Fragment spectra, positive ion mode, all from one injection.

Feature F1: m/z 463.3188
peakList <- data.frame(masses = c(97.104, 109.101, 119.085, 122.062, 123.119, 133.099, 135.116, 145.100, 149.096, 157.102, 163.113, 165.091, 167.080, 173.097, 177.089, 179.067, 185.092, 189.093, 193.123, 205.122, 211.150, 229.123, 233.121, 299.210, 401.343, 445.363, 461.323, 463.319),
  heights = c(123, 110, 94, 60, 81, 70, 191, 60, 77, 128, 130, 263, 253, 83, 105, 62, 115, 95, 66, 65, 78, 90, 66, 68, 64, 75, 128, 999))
Fragments with one fitting formula: 157.102 C12H13+, 145.100 C11H13+, 135.116 C10H15+, 119.085 C9H11+, 109.101 C8H13+. No confident formula. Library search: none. RT 459 s.

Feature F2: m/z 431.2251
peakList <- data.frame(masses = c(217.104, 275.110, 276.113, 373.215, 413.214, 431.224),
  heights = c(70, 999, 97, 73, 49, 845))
Formula candidates: C23H29F2N4O2+, score 0.13. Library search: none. RT 254 s.

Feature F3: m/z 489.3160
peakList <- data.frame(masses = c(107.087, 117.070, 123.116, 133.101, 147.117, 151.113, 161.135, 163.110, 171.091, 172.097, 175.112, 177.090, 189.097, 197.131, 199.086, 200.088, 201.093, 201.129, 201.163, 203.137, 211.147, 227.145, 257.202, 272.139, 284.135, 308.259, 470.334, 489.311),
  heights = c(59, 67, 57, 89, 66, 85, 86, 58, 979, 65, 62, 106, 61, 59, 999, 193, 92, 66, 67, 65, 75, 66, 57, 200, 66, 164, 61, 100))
Fragments with one fitting formula: 171.091 C11H11N2+, 147.117 C11H15+, 133.101 C10H13+, 117.070 C9H9+. No confident formula. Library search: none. RT 289 s.

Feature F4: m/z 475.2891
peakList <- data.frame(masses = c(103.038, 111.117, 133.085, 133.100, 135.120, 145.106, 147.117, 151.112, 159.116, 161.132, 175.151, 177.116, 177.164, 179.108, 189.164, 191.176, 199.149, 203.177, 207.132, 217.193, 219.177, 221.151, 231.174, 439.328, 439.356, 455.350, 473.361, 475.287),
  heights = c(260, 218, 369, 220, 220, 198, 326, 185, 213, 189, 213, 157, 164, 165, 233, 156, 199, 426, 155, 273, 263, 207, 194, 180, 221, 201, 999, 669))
Fragments with one fitting formula: 161.132 C12H17+, 159.116 C12H15+, 151.112 C10H15O+, 147.117 C11H15+, 111.117 C8H15+, 103.038 C4H7O3+. No confident formula. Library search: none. RT 382 s.

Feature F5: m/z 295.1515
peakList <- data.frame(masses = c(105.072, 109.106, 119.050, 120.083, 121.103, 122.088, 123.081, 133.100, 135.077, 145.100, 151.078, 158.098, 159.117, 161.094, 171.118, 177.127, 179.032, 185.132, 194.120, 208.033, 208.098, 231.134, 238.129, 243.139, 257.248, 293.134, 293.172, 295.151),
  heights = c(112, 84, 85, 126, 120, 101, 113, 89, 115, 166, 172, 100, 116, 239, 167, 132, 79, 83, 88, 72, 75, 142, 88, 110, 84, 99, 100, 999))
Mass differences fit C6H10O5 to 133.100. Fragments with one fitting formula: 159.117 C12H15+, 145.100 C11H13+, 123.081 C8H11O+. No confident formula. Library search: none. RT 222 s.

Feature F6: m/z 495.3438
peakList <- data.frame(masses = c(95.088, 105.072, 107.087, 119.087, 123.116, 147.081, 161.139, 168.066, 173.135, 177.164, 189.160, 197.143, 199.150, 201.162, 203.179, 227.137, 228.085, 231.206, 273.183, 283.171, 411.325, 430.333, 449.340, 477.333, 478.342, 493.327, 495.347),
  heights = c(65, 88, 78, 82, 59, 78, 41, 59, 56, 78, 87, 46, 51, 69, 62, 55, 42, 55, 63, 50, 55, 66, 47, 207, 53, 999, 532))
Best ion formula, uncertain: C30H48NaO4+. RT 441 s.

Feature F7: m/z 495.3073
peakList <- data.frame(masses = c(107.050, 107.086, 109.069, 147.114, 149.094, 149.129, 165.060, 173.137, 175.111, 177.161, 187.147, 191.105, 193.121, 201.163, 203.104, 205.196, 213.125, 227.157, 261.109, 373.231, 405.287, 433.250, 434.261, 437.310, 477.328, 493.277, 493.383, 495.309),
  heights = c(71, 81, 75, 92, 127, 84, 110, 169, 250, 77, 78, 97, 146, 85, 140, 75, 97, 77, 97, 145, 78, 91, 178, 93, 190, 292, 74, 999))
Fragments with one fitting formula: 107.086 C8H11+, 107.050 C7H7O+. No confident formula. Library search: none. RT 402 s.

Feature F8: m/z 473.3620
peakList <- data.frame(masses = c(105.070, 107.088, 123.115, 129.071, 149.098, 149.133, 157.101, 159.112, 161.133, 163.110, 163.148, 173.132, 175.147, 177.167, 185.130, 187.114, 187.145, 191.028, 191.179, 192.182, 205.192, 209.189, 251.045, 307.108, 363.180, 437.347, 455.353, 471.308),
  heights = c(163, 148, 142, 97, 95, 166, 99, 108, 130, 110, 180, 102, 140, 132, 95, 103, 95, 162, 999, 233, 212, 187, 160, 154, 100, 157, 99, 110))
Likely formula C30H48O4 ([M+H]+, ion C30H49O4+). RT 428 s.

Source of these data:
Species: Atta texana
Mass spectrometer: maXis
Run details: extract: dichloromethane-methanol (2:1); setting: trash location TB; method: C18 reversed phase LC, maXis Q-TOF, ESI positive; material: ant trash material
Dataset: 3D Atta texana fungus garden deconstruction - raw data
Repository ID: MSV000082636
